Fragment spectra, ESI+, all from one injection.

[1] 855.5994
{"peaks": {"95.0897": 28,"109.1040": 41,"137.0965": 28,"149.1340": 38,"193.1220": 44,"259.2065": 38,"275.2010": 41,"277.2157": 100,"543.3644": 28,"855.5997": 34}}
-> By mass alone: 149.1340 C11H17+. It comes off at 519 s.

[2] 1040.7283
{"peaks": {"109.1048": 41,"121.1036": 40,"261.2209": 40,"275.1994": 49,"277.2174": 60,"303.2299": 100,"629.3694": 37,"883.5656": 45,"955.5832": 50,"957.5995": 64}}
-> Unassigned. It comes off at 495 s.

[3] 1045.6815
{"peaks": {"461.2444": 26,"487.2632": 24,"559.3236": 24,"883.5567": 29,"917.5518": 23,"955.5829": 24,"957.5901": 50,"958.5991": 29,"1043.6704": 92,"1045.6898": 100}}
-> Unassigned. It comes off at 499 s.

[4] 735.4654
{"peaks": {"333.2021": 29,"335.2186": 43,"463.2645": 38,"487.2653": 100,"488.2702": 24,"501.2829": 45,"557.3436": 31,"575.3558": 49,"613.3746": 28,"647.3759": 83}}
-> Ion formula probably C39H68NaO11+. It comes off at 441 s.
Fragment ions: m/z 647.3759 C34H56NaO10+ (loss of C5H12O); m/z 575.3558 C31H52NaO8+; m/z 501.2829 C27H42NaO7+

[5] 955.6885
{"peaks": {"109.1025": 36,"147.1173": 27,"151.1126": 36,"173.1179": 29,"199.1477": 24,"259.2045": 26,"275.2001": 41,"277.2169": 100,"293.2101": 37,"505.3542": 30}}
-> By mass alone: 147.1173 C11H15+, 109.1025 C8H13+. It comes off at 518 s.

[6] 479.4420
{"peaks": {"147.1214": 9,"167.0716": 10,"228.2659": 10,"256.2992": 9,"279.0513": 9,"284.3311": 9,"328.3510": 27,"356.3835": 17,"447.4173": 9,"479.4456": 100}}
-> Losses from the precursor: CH4O to 447.4173. It comes off at 560 s.

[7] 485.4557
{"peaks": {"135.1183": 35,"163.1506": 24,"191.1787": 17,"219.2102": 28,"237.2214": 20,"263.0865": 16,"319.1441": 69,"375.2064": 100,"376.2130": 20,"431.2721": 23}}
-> C30H61O4+; most likely C30H60O4 as [M+H]+. No structure assigned. Much of the strong signal is not assigned to this ion. It comes off at 517 s.

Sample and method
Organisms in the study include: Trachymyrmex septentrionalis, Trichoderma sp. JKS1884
Instrument: maXis
This injection: treatment: PBS control; material: fungus garden; time: day 2; extract: dichloromethane:methanol 2:1
Data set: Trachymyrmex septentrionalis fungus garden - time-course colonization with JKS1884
Tags: Fungal garden, Ants, Trachymyrmex septentrionalis, Fungus-growing ants, Trichoderma sp.
MassIVE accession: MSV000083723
